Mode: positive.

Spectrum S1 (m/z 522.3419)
110.086|0.008
110.092|0.060
110.100|0.048
234.964|0.007
236.965|0.011
298.954|0.009
416.315|0.035
417.317|0.009
434.325|0.169 (C26H44NO4+ loss of C3H4O3)
435.328|0.042
486.321|0.024
504.330|0.158 (C29H46NO6+ loss of H2O)
505.333|0.048
522.338|1.000 (precursor)
Best ion formula, uncertain: C29H48NO7+. tR 366 s.

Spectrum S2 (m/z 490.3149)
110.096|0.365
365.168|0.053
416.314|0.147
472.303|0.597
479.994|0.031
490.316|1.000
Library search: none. Candidate ion formulas, none certain: C28H44NO6+ (53% of fragment height). If right, neutral C28H43NO6, [M+H]+. Under C28H44NO6+: peaks explained: 472.303 C28H42NO5+, 416.314 C26H42NO3+, 110.096 C7H12N+. Precursor loses H2O to 472.303, C2H2O3 to 416.314. tR 369 s.

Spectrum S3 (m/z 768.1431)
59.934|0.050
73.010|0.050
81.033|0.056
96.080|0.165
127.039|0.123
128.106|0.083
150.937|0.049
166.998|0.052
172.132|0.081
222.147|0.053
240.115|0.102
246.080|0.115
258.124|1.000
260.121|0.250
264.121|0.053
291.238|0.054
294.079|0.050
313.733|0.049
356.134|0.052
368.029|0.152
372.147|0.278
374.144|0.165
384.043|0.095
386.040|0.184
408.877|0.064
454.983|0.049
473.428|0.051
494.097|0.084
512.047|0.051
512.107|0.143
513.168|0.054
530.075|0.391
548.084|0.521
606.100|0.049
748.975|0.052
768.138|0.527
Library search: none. Formula: undetermined. Small ions: 172.132 C9H18NO2+, 128.106 C7H14NO+, 96.080 C6H10N+, 81.033 C5H5O+. tR 371 s.

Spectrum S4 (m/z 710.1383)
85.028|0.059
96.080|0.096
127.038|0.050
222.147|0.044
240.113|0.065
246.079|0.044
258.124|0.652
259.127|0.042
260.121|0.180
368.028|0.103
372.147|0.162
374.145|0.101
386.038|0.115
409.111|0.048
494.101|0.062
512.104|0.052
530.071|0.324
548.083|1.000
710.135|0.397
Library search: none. Formula: undetermined. Precursor loses C6H10O5 to 548.083. Small ions: 96.080 C6H10N+, 85.028 C4H5O2+. tR 372 s.

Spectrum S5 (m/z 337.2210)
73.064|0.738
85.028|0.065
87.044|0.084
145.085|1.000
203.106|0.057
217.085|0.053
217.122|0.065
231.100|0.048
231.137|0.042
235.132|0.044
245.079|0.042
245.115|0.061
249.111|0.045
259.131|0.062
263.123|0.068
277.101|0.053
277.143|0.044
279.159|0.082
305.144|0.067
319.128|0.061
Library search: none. Candidate ion formulas, none certain: C16H33O7+ (42% of fragment height). If right, neutral C16H32O7, [M+H]+. Under C16H33O7+: fragment formulas: 235.132 C14H19O3+, 145.085 C7H13O3+, 87.044 C4H7O2+, 85.028 C4H5O2+, 73.064 C4H9O+. tR 373 s.

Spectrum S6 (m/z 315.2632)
212.200|1.000 (C13H26NO+ from *CCCNC(=O)CCCCCCCCC)
227.118|0.048
255.111|0.050
[M+H]+ of C17H34N2O3, probably 2-[3-(decanoylamino)propyl-dimethylazaniumyl]acetate, CCCCCCCCCC(=O)NCCC[N+](C)(C)CC(=O)[O-]. tR 374 s.
Possible structures for C17H34N2O3 [M+H]+ (probability): 2-[3-(decanoylamino)propyl-dimethylazaniumyl]acetate, CCCCCCCCCC(=O)NCCC[N+](C)(C)CC(=O)[O-], p=72% | not listed, p=28%

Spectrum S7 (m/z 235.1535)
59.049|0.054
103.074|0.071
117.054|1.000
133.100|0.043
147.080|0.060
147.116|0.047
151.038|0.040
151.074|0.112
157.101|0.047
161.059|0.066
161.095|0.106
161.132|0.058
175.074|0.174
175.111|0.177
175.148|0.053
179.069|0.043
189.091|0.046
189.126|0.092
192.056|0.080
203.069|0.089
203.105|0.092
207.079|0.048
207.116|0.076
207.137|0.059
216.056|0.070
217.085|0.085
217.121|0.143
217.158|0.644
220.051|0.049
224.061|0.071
Likely formula C11H22O5 ([M+H]+, ion C11H23O5+). tR 375 s.

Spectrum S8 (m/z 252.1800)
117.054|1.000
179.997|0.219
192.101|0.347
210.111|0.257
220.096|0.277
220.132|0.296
Best ion formula, uncertain: C11H26NO5+. tR 377 s.

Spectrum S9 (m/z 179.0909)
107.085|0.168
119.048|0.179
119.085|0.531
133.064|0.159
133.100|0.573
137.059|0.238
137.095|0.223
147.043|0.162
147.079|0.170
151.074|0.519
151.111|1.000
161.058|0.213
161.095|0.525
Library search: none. Formula: undetermined. tR 380 s.

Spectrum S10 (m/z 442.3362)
60.016|0.048
64.073|0.054
73.064|0.423 (C4H9O+)
86.114|0.059
101.060|0.061 (C5H9O2+)
117.054|0.562 (C5H9O3+)
131.070|1.000 (C6H11O3+)
145.085|0.694 (C7H13O3+)
163.112|0.137
165.091|0.065
174.127|0.057 (C12H16N+)
206.153|0.232 (C13H20NO+)
225.149|0.072
280.117|0.058
307.973|0.141
368.240|0.276
410.123|0.097
431.997|0.452
433.004|0.111
Best ion formula, uncertain: C21H48NO8+. A better scan would help confirm this. tR 381 s.

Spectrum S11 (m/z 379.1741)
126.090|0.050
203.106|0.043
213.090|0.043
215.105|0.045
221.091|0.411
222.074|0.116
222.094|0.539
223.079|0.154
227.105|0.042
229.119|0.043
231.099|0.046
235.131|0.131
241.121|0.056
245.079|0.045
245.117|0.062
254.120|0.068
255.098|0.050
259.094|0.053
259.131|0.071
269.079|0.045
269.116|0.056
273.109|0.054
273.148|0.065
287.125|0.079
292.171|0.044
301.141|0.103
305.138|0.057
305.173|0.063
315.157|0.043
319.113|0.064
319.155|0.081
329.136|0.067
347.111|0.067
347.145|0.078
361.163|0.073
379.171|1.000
Ion formula C20H27O7+; adduct and structure open. tR 382 s.

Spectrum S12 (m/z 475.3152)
95.085|0.009 (C7H11+)
110.096|0.010 (C7H12N+)
154.085|0.019 (C8H12NO2+)
155.106|0.007 (C9H15O2+)
180.101|0.008 (C10H14NO2+)
197.126|0.007
229.157|0.017 (C16H21O+)
246.225|0.007
247.169|0.021 (C16H23O2+)
276.195|0.036
295.201|0.008 (C16H27N2O3+)
309.216|0.042 (C17H29N2O3+)
323.230|0.014 (C18H31N2O3+)
361.247|0.012 (C21H33N2O3+)
403.228|0.055
439.296|0.018
443.213|0.006
447.316|0.009
455.998|0.008
457.304|0.089 (C27H41N2O4+ loss of H2O)
475.312|1.000 (precursor)
Best ion formula, uncertain: C27H43N2O5+. tR 383 s.

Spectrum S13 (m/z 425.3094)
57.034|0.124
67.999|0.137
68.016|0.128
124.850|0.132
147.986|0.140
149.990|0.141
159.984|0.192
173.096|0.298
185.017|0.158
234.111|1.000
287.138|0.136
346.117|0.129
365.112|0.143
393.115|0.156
Ion formula C21H45O8+; adduct and structure open. A better scan would help confirm this. tR 383 s.

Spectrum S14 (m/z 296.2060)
89.059|0.142 (C4H9O2+)
101.095|0.043 (C6H13O+)
117.054|1.000 (C5H9O3+)
145.122|0.142 (C8H17O2+)
223.116|0.097 (C9H19O6+ loss of C4H11N)
279.181|0.040
[M+NH4]+ of C13H26O6; best candidate, uncertain: methyl 2-[2-[2-(2-butoxyethoxy)ethoxy]ethoxy]acetate, CCCCOCCOCCOCCOCC(=O)OC. tR 384 s.
Possible structures for C13H26O6 [M+NH4]+ (probability): methyl 2-[2-[2-(2-butoxyethoxy)ethoxy]ethoxy]acetate, CCCCOCCOCCOCCOCC(=O)OC, p=66% | not listed, p=34%

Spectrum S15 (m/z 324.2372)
89.059|0.156 (C4H9O2+)
99.043|0.659 (C5H7O2+)
117.054|1.000 (C5H9O3+)
118.057|0.081
145.122|0.179 (C8H17O2+)
161.095|0.063 (C11H13O+)
163.096|0.081 (C7H15O4+)
191.106|0.053
195.114|0.073
205.060|0.080
223.115|0.150
233.117|0.053
249.091|0.101
251.106|0.076
251.143|0.058
264.123|0.063
264.158|0.076
265.084|0.087
265.126|0.110
265.158|0.060
275.126|0.057
279.100|0.056
279.136|0.070
279.176|0.090
292.117|0.122
292.152|0.164
293.077|0.079
296.132|0.055
297.074|0.059
297.113|0.093
297.147|0.123
306.080|0.058
306.151|0.191
307.129|0.072
307.167|0.080
310.069|0.060
Likely formula C15H30O6 ([M+NH4]+, ion C15H34NO6+). tR 385 s.
Possible structures for C15H30O6 [M+NH4]+ (probability): ethyl 3-[2-[2-(2-butoxyethoxy)ethoxy]ethoxy]propanoate, CCCCOCCOCCOCCOCCC(=O)OCC, p=18% | not listed, p=82%

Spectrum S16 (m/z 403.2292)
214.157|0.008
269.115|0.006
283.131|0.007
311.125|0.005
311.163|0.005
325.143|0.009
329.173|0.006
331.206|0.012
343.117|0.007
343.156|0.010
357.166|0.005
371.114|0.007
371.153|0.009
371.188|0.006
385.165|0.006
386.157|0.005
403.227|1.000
Best ion formula, uncertain: C18H36NaO8+. A better scan would help confirm this. tR 386 s.

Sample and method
Source given for the study: environmental samples
MS platform: LTQ Orbitrap Elite
Sample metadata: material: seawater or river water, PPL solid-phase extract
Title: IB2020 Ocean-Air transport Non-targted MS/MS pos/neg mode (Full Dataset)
